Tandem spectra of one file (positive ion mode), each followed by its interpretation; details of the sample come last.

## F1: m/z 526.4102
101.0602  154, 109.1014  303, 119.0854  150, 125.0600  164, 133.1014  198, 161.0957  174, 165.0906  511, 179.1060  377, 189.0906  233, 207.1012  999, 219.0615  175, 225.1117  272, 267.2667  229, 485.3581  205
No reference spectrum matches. No confident formula. Low-mass fragments fit 133.1014 C10H13+, 125.0600 C7H9O2+, 119.0854 C9H11+, 109.1014 C8H13+. It comes off at 490 s.

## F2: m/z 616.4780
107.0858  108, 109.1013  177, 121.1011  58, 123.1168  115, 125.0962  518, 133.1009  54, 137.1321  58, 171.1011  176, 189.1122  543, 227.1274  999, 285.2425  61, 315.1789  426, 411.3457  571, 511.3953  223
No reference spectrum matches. No confident formula. Low-mass fragments fit 171.1011 C9H15O3+, 137.1321 C10H17+, 133.1009 C10H13+, 125.0962 C8H13O+, 123.1168 C9H15+, 109.1013 C8H13+, 107.0858 C8H11+. It comes off at 490 s.

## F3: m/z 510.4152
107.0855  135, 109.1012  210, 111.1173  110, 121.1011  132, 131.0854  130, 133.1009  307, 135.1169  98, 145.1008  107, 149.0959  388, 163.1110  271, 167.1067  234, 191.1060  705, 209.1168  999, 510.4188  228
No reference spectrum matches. No confident formula. Low-mass fragments fit 167.1067 C10H15O2+, 149.0959 C10H13O+, 145.1008 C11H13+, 135.1169 C10H15+, 133.1009 C10H13+, 131.0854 C10H11+, 111.1173 C8H15+, 109.1012 C8H13+, 107.0855 C8H11+. It comes off at 491 s.

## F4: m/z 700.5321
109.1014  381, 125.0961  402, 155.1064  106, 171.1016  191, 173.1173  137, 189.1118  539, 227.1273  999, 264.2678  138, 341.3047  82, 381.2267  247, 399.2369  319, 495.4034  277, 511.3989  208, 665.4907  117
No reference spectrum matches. No confident formula. Low-mass fragments fit 173.1173 C9H17O3+, 171.1016 C9H15O3+, 155.1064 C9H15O2+, 125.0961 C8H13O+, 109.1014 C8H13+. It comes off at 492 s.

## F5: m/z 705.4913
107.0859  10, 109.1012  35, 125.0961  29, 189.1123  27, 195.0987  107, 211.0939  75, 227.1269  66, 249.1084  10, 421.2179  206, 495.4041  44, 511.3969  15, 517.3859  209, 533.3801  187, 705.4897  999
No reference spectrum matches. No confident formula. Low-mass fragments fit 125.0961 C8H13O+, 109.1012 C8H13+. It comes off at 492 s.

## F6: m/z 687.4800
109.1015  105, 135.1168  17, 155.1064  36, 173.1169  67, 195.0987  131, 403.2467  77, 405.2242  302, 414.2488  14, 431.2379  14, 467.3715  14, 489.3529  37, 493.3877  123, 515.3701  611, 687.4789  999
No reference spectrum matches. No confident formula. Low-mass fragments fit 173.1169 C9H17O3+, 155.1064 C9H15O2+, 109.1015 C8H13+. It comes off at 492 s.

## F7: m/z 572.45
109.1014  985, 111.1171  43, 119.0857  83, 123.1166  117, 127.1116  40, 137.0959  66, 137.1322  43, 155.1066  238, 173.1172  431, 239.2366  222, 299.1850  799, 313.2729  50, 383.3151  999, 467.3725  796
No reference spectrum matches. No confident formula. Low-mass fragments fit 173.1172 C9H17O3+, 155.1066 C9H15O2+, 137.0959 C9H13O+, 123.1166 C9H15+, 119.0857 C9H11+, 109.1014 C8H13+. It comes off at 493 s.

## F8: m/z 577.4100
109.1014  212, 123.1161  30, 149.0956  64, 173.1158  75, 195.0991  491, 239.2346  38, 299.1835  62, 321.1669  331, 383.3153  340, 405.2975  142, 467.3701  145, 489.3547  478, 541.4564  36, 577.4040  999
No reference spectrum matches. No confident formula. Low-mass fragments fit 149.0956 C10H13O+, 109.1014 C8H13+. It comes off at 493 s.

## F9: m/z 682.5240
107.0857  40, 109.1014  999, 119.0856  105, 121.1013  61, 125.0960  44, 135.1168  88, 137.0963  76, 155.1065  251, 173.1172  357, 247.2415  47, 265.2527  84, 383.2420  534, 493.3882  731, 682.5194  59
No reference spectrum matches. No confident formula. Low-mass fragments fit 173.1172 C9H17O3+, 155.1065 C9H15O2+, 137.0963 C9H13O+, 135.1168 C10H15+, 119.0856 C9H11+, 109.1014 C8H13+. It comes off at 494 s.

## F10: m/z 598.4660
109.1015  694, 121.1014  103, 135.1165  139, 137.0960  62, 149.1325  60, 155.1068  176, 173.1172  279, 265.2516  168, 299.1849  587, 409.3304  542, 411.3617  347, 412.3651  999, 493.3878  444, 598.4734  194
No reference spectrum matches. No confident formula. Low-mass fragments fit 173.1172 C9H17O3+, 155.1068 C9H15O2+, 149.1325 C11H17+, 137.0960 C9H13O+, 135.1165 C10H15+, 109.1015 C8H13+. It comes off at 494 s.

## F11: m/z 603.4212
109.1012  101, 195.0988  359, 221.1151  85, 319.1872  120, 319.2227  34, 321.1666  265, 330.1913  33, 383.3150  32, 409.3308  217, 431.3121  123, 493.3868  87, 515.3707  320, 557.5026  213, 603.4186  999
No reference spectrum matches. No confident formula. Low-mass fragments fit 109.1012 C8H13+. It comes off at 494 s.

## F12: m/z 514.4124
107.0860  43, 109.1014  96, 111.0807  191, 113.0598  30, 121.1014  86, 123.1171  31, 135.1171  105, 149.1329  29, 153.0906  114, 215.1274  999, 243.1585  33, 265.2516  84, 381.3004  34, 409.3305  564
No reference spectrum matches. No confident formula. Low-mass fragments fit 135.1171 C10H15+, 111.0807 C7H11O+, 109.1014 C8H13+. It comes off at 495 s.

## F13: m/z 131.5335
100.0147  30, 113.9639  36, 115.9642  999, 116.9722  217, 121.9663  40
Likely inorganic or metal-containing ion. It comes off at 497 s.

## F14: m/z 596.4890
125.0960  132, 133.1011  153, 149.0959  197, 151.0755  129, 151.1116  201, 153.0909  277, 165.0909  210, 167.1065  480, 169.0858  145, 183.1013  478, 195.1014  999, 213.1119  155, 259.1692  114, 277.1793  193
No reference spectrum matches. No confident formula. Low-mass fragments fit 151.1116 C10H15O+, 151.0755 C9H11O2+, 149.0959 C10H13O+, 133.1011 C10H13+, 125.0960 C8H13O+. It comes off at 497 s.

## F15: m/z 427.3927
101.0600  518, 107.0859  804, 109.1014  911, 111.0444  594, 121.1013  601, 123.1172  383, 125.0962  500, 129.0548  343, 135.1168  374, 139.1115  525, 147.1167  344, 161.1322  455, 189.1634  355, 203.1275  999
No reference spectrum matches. No confident formula. Low-mass fragments fit 161.1322 C12H17+, 147.1167 C11H15+, 139.1115 C9H15O+, 135.1168 C10H15+, 129.0548 C6H9O3+, 125.0962 C8H13O+, 123.1172 C9H15+, 111.0444 C6H7O2+, 109.1014 C8H13+, 107.0859 C8H11+, 101.0600 C5H9O2+. It comes off at 497 s.

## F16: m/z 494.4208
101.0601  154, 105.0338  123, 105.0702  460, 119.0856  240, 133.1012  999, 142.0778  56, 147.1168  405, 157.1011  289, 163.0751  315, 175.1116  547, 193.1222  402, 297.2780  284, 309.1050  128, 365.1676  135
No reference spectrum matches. No confident formula. Low-mass fragments fit 157.1011 C12H13+, 147.1168 C11H15+, 133.1012 C10H13+, 119.0856 C9H11+, 105.0702 C8H9+, 101.0601 C5H9O2+. It comes off at 499 s.

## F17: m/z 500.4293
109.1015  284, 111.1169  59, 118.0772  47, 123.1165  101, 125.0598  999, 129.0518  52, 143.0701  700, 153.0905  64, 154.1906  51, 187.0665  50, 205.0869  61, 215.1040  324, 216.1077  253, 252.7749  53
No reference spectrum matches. No confident formula. Low-mass fragments fit 143.0701 C7H11O3+, 125.0598 C7H9O2+, 123.1165 C9H15+, 111.1169 C8H15+, 109.1015 C8H13+. It comes off at 499 s.

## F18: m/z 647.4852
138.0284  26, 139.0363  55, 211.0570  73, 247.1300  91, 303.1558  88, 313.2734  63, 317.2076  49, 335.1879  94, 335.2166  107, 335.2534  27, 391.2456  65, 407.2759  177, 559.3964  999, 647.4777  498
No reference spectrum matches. No confident formula. It comes off at 500 s.

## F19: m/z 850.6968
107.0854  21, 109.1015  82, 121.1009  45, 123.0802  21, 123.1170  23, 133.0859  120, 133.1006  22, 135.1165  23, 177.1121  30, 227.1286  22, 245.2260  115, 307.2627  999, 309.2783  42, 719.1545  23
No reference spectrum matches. No confident formula. Low-mass fragments fit 133.0859 C6H13O3+, 109.1015 C8H13+. It comes off at 500 s.

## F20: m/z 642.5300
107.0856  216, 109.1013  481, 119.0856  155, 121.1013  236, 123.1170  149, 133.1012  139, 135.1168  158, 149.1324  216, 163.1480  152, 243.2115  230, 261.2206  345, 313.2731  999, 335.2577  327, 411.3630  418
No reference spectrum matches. No confident formula. Low-mass fragments fit 163.1480 C12H19+, 149.1324 C11H17+, 135.1168 C10H15+, 133.1012 C10H13+, 123.1170 C9H15+, 119.0856 C9H11+, 109.1013 C8H13+, 107.0856 C8H11+. It comes off at 500 s.

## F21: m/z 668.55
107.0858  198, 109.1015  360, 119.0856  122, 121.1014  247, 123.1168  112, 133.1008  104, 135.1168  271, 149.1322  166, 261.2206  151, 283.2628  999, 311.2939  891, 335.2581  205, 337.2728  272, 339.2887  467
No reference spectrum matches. No confident formula. Low-mass fragments fit 149.1322 C11H17+, 135.1168 C10H15+, 133.1008 C10H13+, 123.1168 C9H15+, 119.0856 C9H11+, 109.1015 C8H13+, 107.0858 C8H11+. It comes off at 500 s.

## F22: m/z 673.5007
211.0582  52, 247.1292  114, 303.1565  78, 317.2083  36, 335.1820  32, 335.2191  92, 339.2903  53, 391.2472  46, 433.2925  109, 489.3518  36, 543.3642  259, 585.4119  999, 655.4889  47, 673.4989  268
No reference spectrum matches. No confident formula. It comes off at 501 s.

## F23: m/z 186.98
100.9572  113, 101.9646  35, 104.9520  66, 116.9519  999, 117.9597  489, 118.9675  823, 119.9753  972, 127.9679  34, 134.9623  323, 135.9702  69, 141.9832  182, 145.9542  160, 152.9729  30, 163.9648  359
Likely inorganic or metal-containing ion. It comes off at 501 s.

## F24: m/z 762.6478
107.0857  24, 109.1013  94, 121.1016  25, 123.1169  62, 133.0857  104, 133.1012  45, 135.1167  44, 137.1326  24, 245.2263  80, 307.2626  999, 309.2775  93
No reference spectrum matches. No confident formula. Low-mass fragments fit 133.0857 C6H13O3+, 123.1169 C9H15+, 109.1013 C8H13+. It comes off at 502 s.

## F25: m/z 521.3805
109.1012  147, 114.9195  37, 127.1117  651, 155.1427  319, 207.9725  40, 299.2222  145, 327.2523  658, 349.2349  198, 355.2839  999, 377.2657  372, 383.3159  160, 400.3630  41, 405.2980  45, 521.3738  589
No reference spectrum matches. No confident formula. Low-mass fragments fit 155.1427 C10H19O+, 127.1117 C8H15O+, 109.1012 C8H13+. It comes off at 503 s.

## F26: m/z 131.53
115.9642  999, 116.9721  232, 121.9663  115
Likely inorganic or metal-containing ion. It comes off at 503 s.

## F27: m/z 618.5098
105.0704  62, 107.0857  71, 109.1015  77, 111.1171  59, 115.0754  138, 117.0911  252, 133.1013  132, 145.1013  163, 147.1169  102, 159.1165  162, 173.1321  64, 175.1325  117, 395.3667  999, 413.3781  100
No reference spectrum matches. No confident formula. Low-mass fragments fit 173.1321 C13H17+, 159.1165 C12H15+, 147.1169 C11H15+, 145.1013 C11H13+, 133.1013 C10H13+, 117.0911 C6H13O2+, 115.0754 C6H11O2+, 111.1171 C8H15+, 109.1015 C8H13+, 107.0857 C8H11+, 105.0704 C8H9+. It comes off at 504 s.

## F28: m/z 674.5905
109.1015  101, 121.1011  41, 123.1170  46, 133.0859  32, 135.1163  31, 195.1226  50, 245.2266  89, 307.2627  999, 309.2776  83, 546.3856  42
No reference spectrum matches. No confident formula. Low-mass fragments fit 109.1015 C8H13+. It comes off at 504 s.

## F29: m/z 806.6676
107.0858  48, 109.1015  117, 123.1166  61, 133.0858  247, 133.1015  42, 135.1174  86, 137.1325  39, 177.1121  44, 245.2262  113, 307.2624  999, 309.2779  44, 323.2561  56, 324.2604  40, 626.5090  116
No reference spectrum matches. No confident formula. Low-mass fragments fit 133.0858 C6H13O3+, 123.1166 C9H15+, 109.1015 C8H13+. Commonly read as 133.0858 (polyethylene glycol unit), though other structures fit. It comes off at 505 s.

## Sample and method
Organisms in the study include: Homo sapiens, Felis catus
MS platform: qExactive
Extract: 70% methanol swab extract
Method: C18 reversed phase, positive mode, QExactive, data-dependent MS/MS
Data set: Fermentation Festival Samples GNPS
